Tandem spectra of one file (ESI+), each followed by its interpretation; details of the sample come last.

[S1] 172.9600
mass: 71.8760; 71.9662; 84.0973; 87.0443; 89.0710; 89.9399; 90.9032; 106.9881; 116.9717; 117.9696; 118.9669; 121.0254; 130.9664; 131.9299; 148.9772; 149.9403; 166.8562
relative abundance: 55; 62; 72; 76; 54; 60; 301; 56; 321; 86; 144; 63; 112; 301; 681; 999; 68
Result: Likely inorganic or metal-containing ion. RT 8.6 min.

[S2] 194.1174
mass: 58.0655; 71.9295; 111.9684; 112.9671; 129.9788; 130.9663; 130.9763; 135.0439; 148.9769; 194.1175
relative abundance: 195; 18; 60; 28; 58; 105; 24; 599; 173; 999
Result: C11H16NO2+; most likely C11H16NO2 as [M]+. No structure assigned. RT 8.6 min.
Candidates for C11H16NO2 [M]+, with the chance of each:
  (4-carboxyphenyl)methyl-trimethylazanium, C[N+](C)(C)Cc1ccc(C(=O)O)cc1, p=0.53
  not listed, p=0.47
Peak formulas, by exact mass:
  58.0655: C3H8N+
  135.0439: C8H7O2+
  194.1175: C11H16NO2+ precursor

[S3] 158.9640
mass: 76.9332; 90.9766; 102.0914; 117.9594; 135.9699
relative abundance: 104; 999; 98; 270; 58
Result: Likely inorganic or metal-containing ion. RT 8.7 min.

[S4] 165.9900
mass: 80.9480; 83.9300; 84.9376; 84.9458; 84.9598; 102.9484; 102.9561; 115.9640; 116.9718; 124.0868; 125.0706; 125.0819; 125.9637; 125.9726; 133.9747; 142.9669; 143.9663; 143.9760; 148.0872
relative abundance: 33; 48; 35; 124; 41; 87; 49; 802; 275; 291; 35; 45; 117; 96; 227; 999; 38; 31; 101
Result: Likely inorganic or metal-containing ion. RT 8.7 min.

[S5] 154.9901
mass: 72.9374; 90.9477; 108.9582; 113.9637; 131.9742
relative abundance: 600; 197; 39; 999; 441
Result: Likely inorganic or metal-containing ion. RT 8.7 min.

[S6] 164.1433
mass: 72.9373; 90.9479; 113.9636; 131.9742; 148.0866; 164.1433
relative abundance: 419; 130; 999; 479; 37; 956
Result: Likely inorganic or metal-containing ion. RT 8.7 min.

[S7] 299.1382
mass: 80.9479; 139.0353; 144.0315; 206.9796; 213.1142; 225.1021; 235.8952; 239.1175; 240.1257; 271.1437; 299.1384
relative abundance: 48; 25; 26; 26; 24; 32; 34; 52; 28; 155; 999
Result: C17H19N2O3+; most likely C17H18N2O3 as [M+H]+. No structure assigned. A better scan would help confirm this. RT 8.8 min.
Candidates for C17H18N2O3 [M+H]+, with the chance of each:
  CC1(C)CC(=O)C2=C(C1)N(CC(=O)O)c1ccccc1N=C2, p=0.10
  not listed, p=0.90
Peak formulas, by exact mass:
  213.1142: C14H15NO+•
  225.1021: C14H13N2O+
  239.1175: C15H15N2O+
  240.1257: C15H16N2O+•
  271.1437: C16H19N2O2+
  299.1384: C17H19N2O3+ precursor

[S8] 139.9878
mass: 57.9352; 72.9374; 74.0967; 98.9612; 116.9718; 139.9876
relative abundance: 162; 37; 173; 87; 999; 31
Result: Likely inorganic or metal-containing ion. A better scan would help confirm this. RT 8.8 min.

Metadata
Sample origin: Rattus
MS platform: Q Exactive
Preparation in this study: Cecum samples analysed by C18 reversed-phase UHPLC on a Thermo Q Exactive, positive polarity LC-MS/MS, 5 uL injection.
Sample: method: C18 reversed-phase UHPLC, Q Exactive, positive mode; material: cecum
Title: SEED - Rat Cecum
